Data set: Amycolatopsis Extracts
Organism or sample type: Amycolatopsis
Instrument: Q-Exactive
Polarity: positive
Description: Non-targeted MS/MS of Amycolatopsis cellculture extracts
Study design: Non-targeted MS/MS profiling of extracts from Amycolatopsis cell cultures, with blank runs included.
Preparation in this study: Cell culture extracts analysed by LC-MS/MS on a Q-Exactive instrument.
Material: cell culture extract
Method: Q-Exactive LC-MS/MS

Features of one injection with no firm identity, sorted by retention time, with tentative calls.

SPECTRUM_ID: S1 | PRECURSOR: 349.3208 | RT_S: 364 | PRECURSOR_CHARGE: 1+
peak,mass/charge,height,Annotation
1,89.060,432,
2,107.086,288,
3,121.101,415,C9H13+
4,142.159,518,C9H20N+
5,163.148,3857,C12H19+
6,196.206,9999,C13H26N+
7,349.322,6020,C22H41N2O+ precursor
ID: Likely formula C22H40N2O ([M+H]+, ion C22H41N2O+). Confidence 0.85.

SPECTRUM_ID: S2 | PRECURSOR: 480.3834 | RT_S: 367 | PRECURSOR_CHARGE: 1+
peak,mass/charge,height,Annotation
1,105.070,5932,C8H9+
2,109.101,622,C8H13+
3,112.076,643,C6H10NO+
4,120.081,476,C8H10N+
5,134.096,612,C9H12N+
6,240.175,745,C17H22N+
7,258.185,4262,C17H24NO+
8,264.232,1160,C17H30NO+
9,328.227,2585,C21H30NO2+
10,480.384,9999,C32H50NO2+ precursor
ID: Best ion formula, uncertain: C32H50NO2+. Confidence 0.81.

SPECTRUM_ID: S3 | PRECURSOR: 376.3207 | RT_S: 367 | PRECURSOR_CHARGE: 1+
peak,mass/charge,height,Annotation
1,97.101,1102,C7H13+
2,125.096,1693,C8H13O+
3,136.112,1066,C9H14N+
4,142.122,1211,C8H16NO+
5,165.164,1236,C12H21+
6,207.211,1838,C15H27+
7,234.222,2087,C16H28N+
8,252.232,2088,C16H30NO+
9,304.263,2014,C20H34NO+ (C4H8O lost)
10,376.319,9999,C24H42NO2+ precursor
ID: Best ion formula, uncertain: C24H42NO2+. Confidence 0.81.

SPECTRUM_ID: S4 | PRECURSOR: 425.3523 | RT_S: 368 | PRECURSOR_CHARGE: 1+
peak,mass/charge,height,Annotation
1,88.076,296,
2,93.070,262,
3,105.070,987,C8H9+
4,107.086,492,C8H11+
5,121.101,801,C9H13+
6,163.148,7231,C12H19+
7,180.175,1431,C12H22N+
8,230.190,9999,C16H24N+
9,250.216,428,C16H28NO+
10,425.353,5107,C28H45N2O+ precursor
ID: Best ion formula, uncertain: C28H45N2O+. Confidence 0.87.
Possible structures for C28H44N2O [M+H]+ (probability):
  CC=C(C)C(=O)NC1C=C2CCC3C4=CCC(C(C)N(C)C)C4(C)CCC3C2(C)CC1, p=0.17
  C=CC(C#N)=CNC(C)C1CCC2C1(C)CCC1C3(C)CCC(C)(O)CC3CCC12C, p=0.08
  CC1CCC2(OC#N)CCC3(C)C(CCC4C5(C)CCC(=N)C(C)(C)C5CCC43C)C12, p=0.05
  none of these, p=0.70

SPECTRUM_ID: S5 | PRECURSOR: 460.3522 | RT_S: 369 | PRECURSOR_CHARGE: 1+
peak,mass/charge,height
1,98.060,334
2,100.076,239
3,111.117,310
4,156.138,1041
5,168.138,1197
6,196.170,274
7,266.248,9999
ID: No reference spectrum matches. Candidate ion formulas, none certain: C27H46N3O3+, score 0.27.

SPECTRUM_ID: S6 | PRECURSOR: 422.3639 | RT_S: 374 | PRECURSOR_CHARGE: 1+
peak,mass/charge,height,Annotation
1,86.097,2563,C5H12N+
2,123.117,869,C9H15+
3,135.117,1014,C10H15+
4,137.096,9999,C9H13O+
5,163.148,1968,C12H19+
6,183.174,1067,C12H23O+
7,188.165,2480,C10H22NO2+
8,207.211,2359,C15H27+
9,217.195,944,C16H25+
10,222.186,1011,C14H24NO+
ID: Probably FA 20:2 amide of leucine, C26H47NO3, as [M+H]+. Confidence 0.81.

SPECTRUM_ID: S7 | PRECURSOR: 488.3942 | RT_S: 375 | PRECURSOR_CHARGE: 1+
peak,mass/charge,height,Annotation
1,109.101,1101,C8H13+
2,127.112,4196,C8H15O+
3,327.253,9999,C19H35O4+
ID: Best ion formula, uncertain: C27H54NO6+.

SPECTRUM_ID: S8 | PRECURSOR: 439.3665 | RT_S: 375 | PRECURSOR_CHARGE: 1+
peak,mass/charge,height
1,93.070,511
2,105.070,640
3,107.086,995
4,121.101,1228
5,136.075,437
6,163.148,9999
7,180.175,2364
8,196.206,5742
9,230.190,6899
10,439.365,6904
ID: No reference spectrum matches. Candidate ion formulas, none certain: C29H47N2O+, score 0.11. Small ions: 163.148 C12H19+, 121.101 C9H13+, 107.086 C8H11+, 105.070 C8H9+, 93.070 C7H9+.

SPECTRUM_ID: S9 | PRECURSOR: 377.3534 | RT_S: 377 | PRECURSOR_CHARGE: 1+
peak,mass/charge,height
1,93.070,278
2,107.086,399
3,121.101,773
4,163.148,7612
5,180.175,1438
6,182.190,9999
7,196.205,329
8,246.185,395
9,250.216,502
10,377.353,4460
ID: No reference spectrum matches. Candidate ion formulas, none certain: C24H45N2O+, score 0.83. If right, neutral C24H44N2O, [M+H]+. Under C24H45N2O+: fragment formulas: 250.216 C16H28NO+, 182.190 C12H24N+, 180.175 C12H22N+, 163.148 C12H19+, 121.101 C9H13+.

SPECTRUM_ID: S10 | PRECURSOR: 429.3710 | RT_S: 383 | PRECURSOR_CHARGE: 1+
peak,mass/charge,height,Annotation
1,81.070,979,C6H9+
2,95.086,1053,C7H11+
3,107.086,526,C8H11+
4,109.101,879,C8H13+
5,109.979,534,
6,155.205,534,
7,393.349,656,
8,411.363,1312,C29H47O+ (H2O lost)
9,429.373,9999,C29H49O2+ precursor
ID: Best ion formula, uncertain: C29H49O2+. Confidence 0.52.

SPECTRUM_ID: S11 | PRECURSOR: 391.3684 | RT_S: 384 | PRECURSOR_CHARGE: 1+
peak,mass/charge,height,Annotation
1,88.076,305,
2,93.070,283,
3,107.086,465,C8H11+
4,121.101,773,C9H13+
5,163.148,7587,C12H19+
6,180.175,1431,C12H22N+
7,196.206,9999,C13H26N+
8,250.216,421,C16H28NO+
9,391.368,4914,C25H47N2O+ precursor
ID: Likely formula C25H46N2O ([M+H]+, ion C25H47N2O+). Confidence 0.90.

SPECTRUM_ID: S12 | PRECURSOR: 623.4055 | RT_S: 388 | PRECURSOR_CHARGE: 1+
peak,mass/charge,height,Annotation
1,81.070,529,C6H9+
2,85.101,2932,C6H13+
3,95.086,491,C7H11+
4,97.101,562,C7H13+
5,109.101,392,
6,149.023,9999,C8H5O3+
7,167.034,451,C8H7O4+
8,245.227,656,C18H29+
9,263.236,817,
10,447.347,503,
ID: Best ion formula, uncertain: C40H56NaO4+. Confidence 0.51.

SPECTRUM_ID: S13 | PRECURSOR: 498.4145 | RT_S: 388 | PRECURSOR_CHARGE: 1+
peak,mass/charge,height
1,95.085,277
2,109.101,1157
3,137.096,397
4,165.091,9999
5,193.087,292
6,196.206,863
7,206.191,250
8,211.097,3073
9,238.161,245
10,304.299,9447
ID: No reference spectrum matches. Candidate ion formulas, none certain: C29H56NO5+, score 0.86. Under C29H56NO5+: assigned ions: 304.299 C21H38N+, 211.097 C11H15O4+, 196.206 C13H26N+, 165.091 C10H13O2+, 109.101 C8H13+.

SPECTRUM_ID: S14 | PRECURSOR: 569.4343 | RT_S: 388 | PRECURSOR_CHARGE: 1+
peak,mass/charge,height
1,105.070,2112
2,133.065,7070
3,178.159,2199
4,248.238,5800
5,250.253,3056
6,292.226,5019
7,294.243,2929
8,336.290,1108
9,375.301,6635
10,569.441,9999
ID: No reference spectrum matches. Candidate ion formulas, none certain: C35H57N2O4+, score 0.26. Small ions: 105.070 C8H9+.

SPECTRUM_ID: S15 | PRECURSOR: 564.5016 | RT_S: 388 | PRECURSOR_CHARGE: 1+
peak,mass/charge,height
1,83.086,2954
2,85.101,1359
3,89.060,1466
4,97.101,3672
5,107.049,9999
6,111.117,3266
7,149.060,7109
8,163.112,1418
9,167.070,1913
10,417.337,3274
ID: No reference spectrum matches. Candidate ion formulas, none certain: C35H66NO4+, score 0.19. Small ions: 111.117 C8H15+, 97.101 C7H13+, 89.060 C4H9O2+, 85.101 C6H13+, 83.086 C6H11+.
